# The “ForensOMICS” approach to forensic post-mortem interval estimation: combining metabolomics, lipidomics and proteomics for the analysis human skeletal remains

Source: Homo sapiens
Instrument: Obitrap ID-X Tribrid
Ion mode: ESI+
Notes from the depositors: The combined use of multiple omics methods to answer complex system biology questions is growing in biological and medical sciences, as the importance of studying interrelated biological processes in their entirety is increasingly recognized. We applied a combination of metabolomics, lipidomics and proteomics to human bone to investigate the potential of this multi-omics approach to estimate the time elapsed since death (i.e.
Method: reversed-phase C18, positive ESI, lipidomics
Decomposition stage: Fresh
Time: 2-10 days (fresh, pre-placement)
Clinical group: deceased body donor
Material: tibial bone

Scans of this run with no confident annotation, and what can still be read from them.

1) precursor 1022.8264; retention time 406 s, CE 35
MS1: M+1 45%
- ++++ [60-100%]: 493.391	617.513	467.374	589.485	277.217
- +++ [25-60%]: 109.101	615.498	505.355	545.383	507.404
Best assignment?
Low-mass fragments fit 109.101 C8H13+. No formula scored well. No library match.

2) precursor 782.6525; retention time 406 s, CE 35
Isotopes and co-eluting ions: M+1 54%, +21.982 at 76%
- ++++ [60-100%]: 467.375 [C28H51O5+]	491.375
- +++ [25-60%]: 575.505 [C37H67O4+]	109.101 [C8H13+]
- ++ [5-25%]: 469.354 [C27H49O6+]	591.500 [C37H67O5+]	509.349	184.074 [C9H12O4+•]	279.232 [C18H31O2+]	95.085 [C7H11+]
Best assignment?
Best ion formula, uncertain: C46H88NO8+.

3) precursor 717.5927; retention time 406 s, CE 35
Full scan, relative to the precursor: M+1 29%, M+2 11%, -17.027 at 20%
- ++++ [60-100%]: 184.075 [C12H10NO+]
- ++ [5-25%]: 185.078	86.097 [C5H12N+]	125.001 [C2H6O4P+]
- + [0-5%]: 89.060	87.100	133.087
Identity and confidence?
A weak lead: SM 35:1;O2, C40H82N2O6P, [M]+. Estimated probability 0.53.

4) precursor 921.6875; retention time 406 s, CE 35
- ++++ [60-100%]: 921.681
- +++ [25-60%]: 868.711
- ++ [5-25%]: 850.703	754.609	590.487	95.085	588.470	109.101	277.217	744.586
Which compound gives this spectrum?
Low-mass fragments fit 109.101 C8H13+, 95.085 C7H11+. No formula scored well. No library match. The spectrum may be mixed.

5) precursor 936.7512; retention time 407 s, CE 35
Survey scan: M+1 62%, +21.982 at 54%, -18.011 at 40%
- ++++ [60-100%]: 293.212 [C18H29O3+]	589.484 [C37H65O5+]	277.217 [C18H29O2+]	591.500 [C37H67O5+]	605.479 [C37H65O6+]	573.489 [C37H65O4+]	867.703	95.086 [C7H11+]	627.462
- +++ [25-60%]: 645.474
Which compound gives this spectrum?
Best ion formula, uncertain: C55H102NO10+. Estimated probability 0.65.

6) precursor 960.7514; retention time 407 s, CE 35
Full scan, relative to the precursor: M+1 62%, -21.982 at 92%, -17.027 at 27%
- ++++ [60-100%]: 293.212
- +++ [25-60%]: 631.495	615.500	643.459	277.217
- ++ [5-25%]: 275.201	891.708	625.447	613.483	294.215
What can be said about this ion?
No formula scored well. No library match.

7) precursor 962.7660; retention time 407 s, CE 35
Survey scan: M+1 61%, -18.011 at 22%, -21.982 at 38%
- ++++ [60-100%]: 615.500 [C39H67O5+]	293.212 [C18H29O3+]	631.494 [C39H67O6+]	277.217 [C18H29O2+]
- +++ [25-60%]: 617.515 [C39H69O5+]	627.462	493.390 [C30H53O5+]	545.385 [C33H53O6+]	645.471 [C39H65O7+]	275.201 [C18H27O2+]
Identity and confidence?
Best ion formula, uncertain: C57H104NO10+.

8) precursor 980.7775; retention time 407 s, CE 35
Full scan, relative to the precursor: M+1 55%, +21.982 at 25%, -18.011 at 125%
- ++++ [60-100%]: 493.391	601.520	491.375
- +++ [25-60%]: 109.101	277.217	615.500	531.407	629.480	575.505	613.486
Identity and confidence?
Low-mass fragments fit 109.101 C8H13+. No formula scored well. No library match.

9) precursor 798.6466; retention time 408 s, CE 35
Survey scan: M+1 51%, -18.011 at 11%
- ++++ [60-100%]: 467.375 [C28H51O5+]	491.375
- +++ [25-60%]: 507.369	575.505 [C37H67O4+]	109.101 [C8H13+]
- ++ [5-25%]: 591.500 [C37H67O5+]	95.085 [C7H11+]	227.128 [C12H19O4+]	263.237 [C18H31O+]	483.370 [C28H51O6+]
What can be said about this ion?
Best ion formula, uncertain: C46H88NO9+.

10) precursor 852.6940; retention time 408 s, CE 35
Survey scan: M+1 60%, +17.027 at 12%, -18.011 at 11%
- ++++ [60-100%]: 493.390 [C30H53O5+]	601.521 [C39H69O4+]	852.690 [C50H94NO9+ precursor]	533.385	517.389
- +++ [25-60%]: 509.385 [C30H53O6+]	575.504 [C37H67O4+]	507.368 [C30H51O6+]	227.128 [C12H19O4+]	95.086 [C7H11+]
Identity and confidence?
Best ion formula, uncertain: C50H94NO9+. Estimated probability 0.54.

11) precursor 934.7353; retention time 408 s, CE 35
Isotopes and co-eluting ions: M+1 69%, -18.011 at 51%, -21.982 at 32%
- ++++ [60-100%]: 293.212 [C18H29O3+]
- +++ [25-60%]: 605.479 [C37H65O6+]	589.485 [C37H65O5+]	277.217 [C18H29O2+]	643.458
- ++ [5-25%]: 865.695	95.086 [C7H11+]	275.201 [C18H27O2+]	109.101 [C8H13+]	603.463 [C37H63O6+]
Which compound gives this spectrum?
Best ion formula, uncertain: C55H100NO10+.

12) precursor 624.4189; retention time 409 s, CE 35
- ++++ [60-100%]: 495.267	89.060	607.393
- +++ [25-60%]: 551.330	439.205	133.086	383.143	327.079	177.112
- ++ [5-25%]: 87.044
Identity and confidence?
Mass differences fit NH3 to 607.393. Low-mass fragments fit 133.086 C6H13O3+, 89.060 C4H9O2+, 87.044 C4H7O2+. Often a marker: 133.086 (polyethylene glycol unit), 89.060 (polyethylene glycol unit); isomers are possible. Candidate ion formulas, none certain: C31H59N3NaO8+ (score 0.14, explains 87%). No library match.

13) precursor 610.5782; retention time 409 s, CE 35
- ++++ [60-100%]: 283.264 [C18H35O2+]	610.579 [C38H76NO4+ precursor]
- ++ [5-25%]: 311.295 [C20H39O2+]	255.232 [C16H31O2+]	89.060	592.505
- + [0-5%]: 200.200	344.334	149.190	163.109
Annotation?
Best ion formula, uncertain: C38H76NO4+. Estimated probability 0.82.
Possible structures for C38H76NO4 [M]+ (probability): bis(2-hexadecanoyloxyethyl)-dimethylazanium, CCCCCCCCCCCCCCCC(=O)OCC[N+](C)(C)CCOC(=O)CCCCCCCCCCCCCCC, p=0.36; other, p=0.64

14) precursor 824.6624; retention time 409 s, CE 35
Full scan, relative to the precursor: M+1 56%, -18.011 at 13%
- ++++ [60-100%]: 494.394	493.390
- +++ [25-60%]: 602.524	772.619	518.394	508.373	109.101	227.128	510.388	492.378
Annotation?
Best ion formula, uncertain: C48H90NO9+. This scan alone may not settle the call.

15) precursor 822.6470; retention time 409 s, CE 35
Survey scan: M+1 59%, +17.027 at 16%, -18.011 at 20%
- ++++ [60-100%]: 617.516 [C39H69O5+]	523.365 [C30H51O7+]	509.385 [C30H53O6+]	227.128 [C12H19O4+]	787.611 [C48H83O8+ (loss of H2O + NH3)]
- +++ [25-60%]: 491.375 [C30H51O5+]	279.233 [C18H31O2+]	95.086 [C7H11+]
- ++ [5-25%]: 109.101 [C8H13+]	135.117
What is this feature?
Best ion formula, uncertain: C48H88NO9+.
